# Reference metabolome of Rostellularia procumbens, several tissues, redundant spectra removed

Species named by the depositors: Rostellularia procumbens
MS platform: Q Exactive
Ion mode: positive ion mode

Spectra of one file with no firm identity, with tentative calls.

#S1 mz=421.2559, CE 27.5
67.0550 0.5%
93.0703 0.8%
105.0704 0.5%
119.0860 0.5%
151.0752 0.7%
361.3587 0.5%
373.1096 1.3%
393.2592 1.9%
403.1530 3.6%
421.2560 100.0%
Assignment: Low-mass fragments fit 119.0860 C9H11+, 105.0704 C8H9+, 93.0703 C7H9+.

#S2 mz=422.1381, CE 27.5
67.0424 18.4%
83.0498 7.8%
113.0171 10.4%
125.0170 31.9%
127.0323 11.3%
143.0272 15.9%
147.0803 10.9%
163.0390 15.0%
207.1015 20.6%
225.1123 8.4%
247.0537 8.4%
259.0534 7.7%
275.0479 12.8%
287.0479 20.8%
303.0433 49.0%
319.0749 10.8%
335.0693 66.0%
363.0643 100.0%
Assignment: Precursor loses C3H9N to 363.0643. Candidate ion formulas, none certain: C19H24N3O6S+ (score 0.60, explains 79%). The first would be C19H23N3O6S as [M+H]+. If C19H24N3O6S+: main product ions: 363.0643 C16H15N2O6S+, 335.0693 C15H15N2O5S+, 319.0749 C15H15N2O4S+, 303.0433 C14H11N2O4S+, 287.0479 C14H11N2O3S+, 275.0479 C13H11N2O3S+, 259.0534 C13H11N2O2S+, 247.0537 C12H11N2O2S+, 225.1123 C12H17O4+, 207.1015 C12H15O3+, 163.0390 C9H7O3+, 147.0803 C10H11O+, 143.0272 C5H7N2OS+, 127.0323 C5H7N2S+, 125.0170 C5H5N2S+, 113.0171 C4H5N2S+, 83.0498 C5H7O+.

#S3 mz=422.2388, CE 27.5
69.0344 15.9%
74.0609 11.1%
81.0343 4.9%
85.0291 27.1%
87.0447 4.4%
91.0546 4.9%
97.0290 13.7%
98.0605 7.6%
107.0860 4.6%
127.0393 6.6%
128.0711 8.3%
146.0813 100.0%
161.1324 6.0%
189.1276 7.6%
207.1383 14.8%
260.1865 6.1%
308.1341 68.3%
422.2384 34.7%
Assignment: Tentative composition C19H36NO9+.
Structure candidates for C19H32O9 [M+NH4]+, most likely first: CC(=O)C=CC1(O)C(C)C(OC2OC(CO)C(O)C(O)C2O)C(O)CC1(C)C, p=0.08; CC1=CCC2(O)C(C)(CC(O)C(OC3OC(CO)C(O)C(O)C3O)C2(C)C)O1, p=0.07; Pisumionoside, CC(=O)C=CC1(O)C(C)(C)CC(OC2OC(CO)C(O)C(O)C2O)CC1(C)O, p=0.04; CC(=O)C=CC1(O)C(C)C(O)C(OC2OC(CO)C(O)C(O)C2O)CC1(C)C, p=0.03; none of these, p=0.78
Annotated peaks: m/z 69.0344 C4H5O+; m/z 74.0609 C3H8NO+; m/z 81.0343 C5H5O+; m/z 85.0291 C4H5O2+; m/z 87.0447 C4H7O2+; m/z 91.0546 C7H7+; m/z 97.0290 C5H5O2+; m/z 98.0605 C5H8NO+; m/z 107.0860 C8H11+; m/z 127.0393 C6H7O3+; m/z 128.0711 C6H10NO2+; m/z 146.0813 C6H12NO3+; m/z 161.1324 C12H17+; m/z 189.1276 C13H17O+; m/z 207.1383 C13H19O2+; m/z 260.1865 C13H26NO4+; m/z 308.1341 C12H22NO8+; m/z 422.2384 C19H36NO9+ (precursor)

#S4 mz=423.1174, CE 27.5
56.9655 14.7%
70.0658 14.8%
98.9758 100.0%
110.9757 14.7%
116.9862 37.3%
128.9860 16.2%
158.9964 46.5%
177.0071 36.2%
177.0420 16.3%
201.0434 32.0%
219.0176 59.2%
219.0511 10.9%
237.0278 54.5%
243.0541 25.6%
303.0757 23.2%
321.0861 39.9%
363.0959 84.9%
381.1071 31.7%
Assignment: Precursor loses C2H2O to 381.1071, C2H4O2 to 363.0959, C6H12O6 to 243.0541.

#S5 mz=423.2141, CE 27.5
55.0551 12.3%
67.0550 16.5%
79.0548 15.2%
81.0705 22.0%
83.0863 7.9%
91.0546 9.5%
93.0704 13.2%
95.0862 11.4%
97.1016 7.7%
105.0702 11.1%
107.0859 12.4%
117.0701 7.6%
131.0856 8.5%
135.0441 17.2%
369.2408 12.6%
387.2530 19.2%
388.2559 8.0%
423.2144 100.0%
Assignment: Tentative composition C24H32NaO5+.
Annotated peaks: m/z 55.0551 C4H7+; m/z 67.0550 C5H7+; m/z 79.0548 C6H7+; m/z 81.0705 C6H9+; m/z 83.0863 C6H11+; m/z 91.0546 C7H7+; m/z 93.0704 C7H9+; m/z 95.0862 C7H11+; m/z 97.1016 C7H13+; m/z 105.0702 C8H9+; m/z 107.0859 C8H11+; m/z 117.0701 C9H9+; m/z 131.0856 C10H11+; m/z 135.0441 C8H7O2+; m/z 423.2144 C24H32NaO5+ (precursor)

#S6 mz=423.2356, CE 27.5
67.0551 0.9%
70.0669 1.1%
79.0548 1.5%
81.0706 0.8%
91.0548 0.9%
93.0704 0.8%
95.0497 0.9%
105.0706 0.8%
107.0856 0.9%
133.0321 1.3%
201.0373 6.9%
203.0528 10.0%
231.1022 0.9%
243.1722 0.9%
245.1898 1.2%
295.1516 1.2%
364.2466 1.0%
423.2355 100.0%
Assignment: Low-mass fragments fit 107.0856 C8H11+, 95.0497 C6H7O+, 93.0704 C7H9+, 91.0548 C7H7+, 79.0548 C6H7+.

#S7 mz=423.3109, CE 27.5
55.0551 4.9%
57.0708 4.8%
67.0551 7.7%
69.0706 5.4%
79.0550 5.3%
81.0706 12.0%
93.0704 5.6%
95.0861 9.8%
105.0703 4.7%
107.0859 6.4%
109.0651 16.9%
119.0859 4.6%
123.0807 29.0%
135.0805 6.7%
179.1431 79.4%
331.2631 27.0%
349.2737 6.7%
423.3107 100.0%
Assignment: Likely formula C25H42O5 ([M+H]+, ion C25H43O5+).
Structure candidates for C25H42O5 [M+H]+, most likely first: CCCCCc1oc(C=CCCCCCCCCC(=O)OCC(O)CO)c(C)c1C (in silico), p=0.16; none of these, p=0.84
Annotated peaks: m/z 55.0551 C4H7+; m/z 57.0708 C4H9+; m/z 67.0551 C5H7+; m/z 69.0706 C5H9+; m/z 79.0550 C6H7+; m/z 81.0706 C6H9+; m/z 93.0704 C7H9+; m/z 95.0861 C7H11+; m/z 105.0703 C8H9+; m/z 107.0859 C8H11+; m/z 109.0651 C7H9O+; m/z 119.0859 C9H11+; m/z 123.0807 C8H11O+; m/z 135.0805 C9H11O+; m/z 179.1431 C12H19O+; m/z 331.2631 C22H35O2+ (C3H8O3 lost); m/z 349.2737 C22H37O3+ (C3H6O2 lost); m/z 423.3107 C25H43O5+ (precursor)

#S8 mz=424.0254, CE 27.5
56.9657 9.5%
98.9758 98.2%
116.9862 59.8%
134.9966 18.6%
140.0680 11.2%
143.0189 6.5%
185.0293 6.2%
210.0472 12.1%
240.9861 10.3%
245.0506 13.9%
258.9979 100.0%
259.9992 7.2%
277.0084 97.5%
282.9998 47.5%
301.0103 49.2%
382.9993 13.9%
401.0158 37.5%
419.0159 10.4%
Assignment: Likely calcium adduct ion: CaC15H16N2O8S+.

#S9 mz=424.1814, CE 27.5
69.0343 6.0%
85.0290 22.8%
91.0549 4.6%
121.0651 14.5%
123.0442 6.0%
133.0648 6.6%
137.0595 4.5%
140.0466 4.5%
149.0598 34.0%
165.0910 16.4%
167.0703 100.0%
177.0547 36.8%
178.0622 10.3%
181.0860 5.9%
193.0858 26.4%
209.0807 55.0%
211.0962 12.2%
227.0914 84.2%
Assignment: Tentatively COc1cc(C(O)C(CO)OC2OC(CO)C(O)C(O)C2O)cc(OC)c1O or a related isomer (C17H26O11, [M+NH4]+).
Structure candidates for C17H26O11 [M+NH4]+, most likely first: COc1cc(C(O)C(O)CO)cc(OC)c1OC1OC(CO)C(O)C(O)C1O, p=0.15; COc1cc(C(O)C(CO)OC2OC(CO)C(O)C(O)C2O)cc(OC)c1O, p=0.13; COc1cc(C(OC2OC(CO)C(O)C(O)C2O)C(O)CO)cc(OC)c1O, p=0.12; COc1cc(C(O)C(O)COC2OC(CO)C(O)C(O)C2O)cc(OC)c1O, p=0.03; none of these, p=0.57
Annotated peaks: m/z 69.0343 C4H5O+; m/z 85.0290 C4H5O2+; m/z 91.0549 C7H7+; m/z 121.0651 C8H9O+; m/z 123.0442 C7H7O2+; m/z 133.0648 C9H9O+; m/z 137.0595 C8H9O2+; m/z 149.0598 C9H9O2+; m/z 165.0910 C10H13O2+; m/z 167.0703 C9H11O3+; m/z 177.0547 C10H9O3+; m/z 178.0622 C10H10O3+•; m/z 181.0860 C10H13O3+; m/z 193.0858 C11H13O3+; m/z 209.0807 C11H13O4+; m/z 211.0962 C11H15O4+; m/z 227.0914 C11H15O5+

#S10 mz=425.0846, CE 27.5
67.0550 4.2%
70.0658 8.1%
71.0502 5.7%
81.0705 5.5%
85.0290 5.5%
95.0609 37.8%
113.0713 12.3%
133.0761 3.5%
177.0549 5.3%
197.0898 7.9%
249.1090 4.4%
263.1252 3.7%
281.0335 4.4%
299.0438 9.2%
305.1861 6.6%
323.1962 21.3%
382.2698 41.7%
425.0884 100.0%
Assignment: Low-mass fragments fit 133.0761 C8H9N2+, 113.0713 C5H9N2O+, 95.0609 C5H7N2+, 85.0290 C4H5O2+.

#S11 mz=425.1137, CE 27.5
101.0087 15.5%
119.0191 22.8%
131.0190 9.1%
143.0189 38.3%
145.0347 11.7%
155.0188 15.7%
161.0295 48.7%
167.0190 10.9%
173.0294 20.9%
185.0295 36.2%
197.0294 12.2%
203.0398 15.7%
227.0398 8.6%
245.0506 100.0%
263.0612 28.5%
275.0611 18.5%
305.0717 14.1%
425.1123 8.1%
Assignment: Precursor loses C6H10O5 to 263.0612, C6H12O6 to 245.0506, C12H20O10 to 101.0087.

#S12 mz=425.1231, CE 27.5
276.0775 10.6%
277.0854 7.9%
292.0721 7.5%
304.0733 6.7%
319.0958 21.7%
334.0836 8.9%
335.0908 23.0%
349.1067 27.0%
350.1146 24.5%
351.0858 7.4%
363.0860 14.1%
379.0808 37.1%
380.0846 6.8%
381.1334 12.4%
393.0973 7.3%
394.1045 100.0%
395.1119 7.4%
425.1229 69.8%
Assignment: Likely formula C23H20O8 ([M+H]+, ion C23H21O8+). Likely class: Arylnaphthalene lignans.
Annotated peaks: m/z 276.0775 C18H12O3+•; m/z 277.0854 C18H13O3+; m/z 335.0908 C20H15O5+ (C3H6O3 lost); m/z 349.1067 C21H17O5+ (C2H4O3 lost); m/z 350.1146 C21H18O5+•; m/z 351.0858 C20H15O6+ (C3H6O2 lost); m/z 363.0860 C21H15O6+ (C2H6O2 lost); m/z 379.0808 C21H15O7+ (C2H6O lost); m/z 381.1334 C22H21O6+ (CO2 lost); m/z 393.0973 C22H17O7+ (CH4O lost); m/z 394.1045 C22H18O7+•; m/z 395.1119 C22H19O7+ (CH2O lost); m/z 425.1229 C23H21O8+ (precursor)

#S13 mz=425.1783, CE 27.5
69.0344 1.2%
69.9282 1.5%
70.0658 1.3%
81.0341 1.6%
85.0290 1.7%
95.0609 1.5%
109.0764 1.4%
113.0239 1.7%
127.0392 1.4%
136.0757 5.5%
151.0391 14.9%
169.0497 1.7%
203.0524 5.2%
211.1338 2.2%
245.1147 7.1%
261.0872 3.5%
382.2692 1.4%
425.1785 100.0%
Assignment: Tentative composition C19H30NaO9+.
Annotated peaks: m/z 69.0344 C4H5O+; m/z 81.0341 C5H5O+; m/z 85.0290 C4H5O2+; m/z 113.0239 C5H5O3+; m/z 127.0392 C6H7O3+; m/z 151.0391 C8H7O3+; m/z 169.0497 C8H9O4+; m/z 203.0524 C6H12NaO6+; m/z 211.1338 C12H19O3+; m/z 245.1147 C13H18NaO3+; m/z 425.1785 C19H30NaO9+ (precursor)

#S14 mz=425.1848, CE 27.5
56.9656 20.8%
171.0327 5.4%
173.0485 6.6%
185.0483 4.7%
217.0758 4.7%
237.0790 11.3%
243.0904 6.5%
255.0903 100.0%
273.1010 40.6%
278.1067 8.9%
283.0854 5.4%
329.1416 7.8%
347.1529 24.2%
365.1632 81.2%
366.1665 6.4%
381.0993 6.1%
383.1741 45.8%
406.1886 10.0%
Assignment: Precursor loses C2H2O to 383.1741, C2H4O2 to 365.1632.

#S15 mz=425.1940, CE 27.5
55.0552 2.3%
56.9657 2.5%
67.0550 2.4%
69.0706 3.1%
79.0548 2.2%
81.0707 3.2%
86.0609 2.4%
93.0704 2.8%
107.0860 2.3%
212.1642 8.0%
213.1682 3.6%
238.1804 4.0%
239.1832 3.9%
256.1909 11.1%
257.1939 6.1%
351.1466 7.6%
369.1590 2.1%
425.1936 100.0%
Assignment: Low-mass fragments fit 107.0860 C8H11+, 93.0704 C7H9+.

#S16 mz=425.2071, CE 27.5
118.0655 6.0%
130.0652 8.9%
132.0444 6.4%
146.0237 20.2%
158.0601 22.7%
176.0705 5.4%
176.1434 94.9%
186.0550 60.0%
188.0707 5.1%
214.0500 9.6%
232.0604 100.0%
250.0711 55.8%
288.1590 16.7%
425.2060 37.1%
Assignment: Likely formula C24H28N2O5 ([M+H]+, ion C24H29N2O5+).
Annotated peaks: m/z 118.0655 C8H8N+; m/z 130.0652 C9H8N+; m/z 132.0444 C8H6NO+; m/z 158.0601 C10H8NO+; m/z 176.0705 C10H10NO2+; m/z 176.1434 C12H18N+; m/z 186.0550 C11H8NO2+; m/z 188.0707 C11H10NO2+; m/z 214.0500 C12H8NO3+; m/z 232.0604 C12H10NO4+; m/z 250.0711 C12H12NO5+; m/z 288.1590 C17H22NO3+; m/z 425.2060 C24H29N2O5+ (precursor)

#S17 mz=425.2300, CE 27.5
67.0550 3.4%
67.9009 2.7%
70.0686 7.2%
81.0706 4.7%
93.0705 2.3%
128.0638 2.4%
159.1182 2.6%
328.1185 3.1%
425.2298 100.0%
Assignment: Likely formula C24H34O5 ([M+Na]+, ion C24H34NaO5+).

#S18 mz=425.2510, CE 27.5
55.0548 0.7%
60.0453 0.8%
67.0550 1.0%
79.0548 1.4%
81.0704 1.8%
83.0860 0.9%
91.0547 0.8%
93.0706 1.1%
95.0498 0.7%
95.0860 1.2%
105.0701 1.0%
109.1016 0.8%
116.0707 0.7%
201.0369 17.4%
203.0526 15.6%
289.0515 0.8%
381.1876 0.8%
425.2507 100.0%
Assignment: Likely formula C21H38O7 ([M+Na]+, ion C21H38NaO7+).
Annotated peaks: m/z 55.0548 C4H7+; m/z 67.0550 C5H7+; m/z 79.0548 C6H7+; m/z 81.0704 C6H9+; m/z 83.0860 C6H11+; m/z 91.0547 C7H7+; m/z 93.0706 C7H9+; m/z 95.0498 C6H7O+; m/z 95.0860 C7H11+; m/z 105.0701 C8H9+; m/z 109.1016 C8H13+; m/z 201.0369 C6H10NaO6+; m/z 203.0526 C6H12NaO6+; m/z 425.2507 C21H38NaO7+ (precursor)

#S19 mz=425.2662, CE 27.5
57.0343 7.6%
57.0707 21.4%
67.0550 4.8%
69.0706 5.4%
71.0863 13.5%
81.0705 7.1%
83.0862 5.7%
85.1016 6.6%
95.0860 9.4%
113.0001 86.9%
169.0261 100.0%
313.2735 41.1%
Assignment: Tentatively CCCCCCCCCCCCCCCC(=O)OCC(O)COP(=O)(O)OC or a related isomer (C20H41O7P, [M+H]+). Likely class: Glycerophospholipids.
Structure candidates for C20H41O7P [M+H]+, most likely first: CCCCCCCCCCCCCCCC(=O)OCC(O)COP(=O)(O)OC, p=0.68; CCCCCCCCCCCCCCCC(=O)OC(CO)COP(=O)(O)OC (in silico), p=0.03; none of these, p=0.29
Annotated peaks: m/z 57.0343 C3H5O+; m/z 57.0707 C4H9+; m/z 67.0550 C5H7+; m/z 69.0706 C5H9+; m/z 71.0863 C5H11+; m/z 81.0705 C6H9+; m/z 83.0862 C6H11+; m/z 85.1016 C6H13+; m/z 95.0860 C7H11+; m/z 113.0001 CH6O4P+; m/z 169.0261 C4H10O5P+; m/z 313.2735 C19H37O3+

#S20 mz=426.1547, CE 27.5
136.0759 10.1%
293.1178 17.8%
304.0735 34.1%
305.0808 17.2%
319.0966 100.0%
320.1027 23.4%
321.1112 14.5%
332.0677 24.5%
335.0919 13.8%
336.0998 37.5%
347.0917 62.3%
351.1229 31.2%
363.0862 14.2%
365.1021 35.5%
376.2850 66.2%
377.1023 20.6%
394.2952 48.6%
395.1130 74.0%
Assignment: Tentative composition C23H24NO7+.
Annotated peaks: m/z 136.0759 C8H10NO+; m/z 293.1178 C19H17O3+; m/z 304.0735 C19H12O4+•; m/z 305.0808 C19H13O4+; m/z 319.0966 C20H15O4+; m/z 332.0677 C20H12O5+•; m/z 335.0919 C20H15O5+ (C3H9NO2 lost); m/z 336.0998 C20H16O5+•; m/z 347.0917 C21H15O5+ (C2H9NO2 lost); m/z 351.1229 C21H19O5+ (C2H5NO2 lost); m/z 363.0862 C21H15O6+ (C2H9NO lost); m/z 365.1021 C21H17O6+ (C2H7NO lost); m/z 377.1023 C22H17O6+ (CH7NO lost); m/z 395.1130 C22H19O7+ (CH5N lost)

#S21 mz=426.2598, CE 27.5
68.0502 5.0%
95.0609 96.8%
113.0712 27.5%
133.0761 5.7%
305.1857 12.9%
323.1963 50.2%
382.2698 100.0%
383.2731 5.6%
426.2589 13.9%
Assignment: Precursor loses CO2 to 382.2698. Candidate ion formulas, none certain: C21H36N3O6+ (score 0.65, explains 66%). The first would be C21H35N3O6 as [M+H]+. If C21H36N3O6+: assigned ions: 382.2698 C20H36N3O4+, 323.1963 C17H27N2O4+, 305.1857 C17H25N2O3+, 133.0761 C8H9N2+, 113.0712 C5H9N2O+, 95.0609 C5H7N2+, 68.0502 C4H6N+.

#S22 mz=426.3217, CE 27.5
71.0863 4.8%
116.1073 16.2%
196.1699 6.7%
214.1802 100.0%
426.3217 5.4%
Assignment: Tentative composition C24H44NO5+.
Annotated peaks: m/z 71.0863 C5H11+; m/z 116.1073 C6H14NO+; m/z 196.1699 C12H22NO+; m/z 214.1802 C12H24NO2+; m/z 426.3217 C24H44NO5+ (precursor)

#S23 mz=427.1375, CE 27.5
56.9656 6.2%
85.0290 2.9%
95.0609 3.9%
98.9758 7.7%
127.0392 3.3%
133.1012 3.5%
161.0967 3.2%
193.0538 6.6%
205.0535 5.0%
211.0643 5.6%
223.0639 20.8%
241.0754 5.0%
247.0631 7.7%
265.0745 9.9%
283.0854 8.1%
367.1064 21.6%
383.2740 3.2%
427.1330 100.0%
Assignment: Low-mass fragments fit 133.1012 C10H13+, 127.0392 C6H7O3+, 95.0609 C5H7N2+, 85.0290 C4H5O2+.

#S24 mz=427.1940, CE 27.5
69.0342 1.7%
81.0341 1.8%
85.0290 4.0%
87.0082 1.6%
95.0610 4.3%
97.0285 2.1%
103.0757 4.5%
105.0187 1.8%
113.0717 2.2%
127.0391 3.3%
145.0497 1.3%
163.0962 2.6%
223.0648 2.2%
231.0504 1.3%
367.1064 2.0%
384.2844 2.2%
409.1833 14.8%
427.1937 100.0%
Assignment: Precursor loses H2O to 409.1833. Candidate ion formulas, none certain: C19H32NaO9+ (score 0.73, explains 57%); C17H27N6O7+ (score 0.27, explains 64%). The first would be C19H32O9 as [M+Na]+. If C19H32NaO9+: main product ions: 409.1833 C19H30NaO8+, 231.0504 C9H11O7+, 163.0962 C7H15O4+, 145.0497 C6H9O4+, 127.0391 C6H7O3+, 105.0187 C3H5O4+, 103.0757 C5H11O2+, 97.0285 C5H5O2+, 87.0082 C3H3O3+, 85.0290 C4H5O2+, 81.0341 C5H5O+, 69.0342 C4H5O+.

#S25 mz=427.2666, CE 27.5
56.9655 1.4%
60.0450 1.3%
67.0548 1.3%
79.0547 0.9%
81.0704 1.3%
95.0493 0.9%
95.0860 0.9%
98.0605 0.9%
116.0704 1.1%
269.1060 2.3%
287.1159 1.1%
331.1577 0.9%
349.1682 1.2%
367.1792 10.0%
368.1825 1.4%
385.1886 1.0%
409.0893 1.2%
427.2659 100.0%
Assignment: Low-mass fragments fit 116.0704 C5H10NO2+, 98.0605 C5H8NO+, 95.0860 C7H11+, 95.0493 C6H7O+, 81.0704 C6H9+, 79.0547 C6H7+, 67.0548 C5H7+.
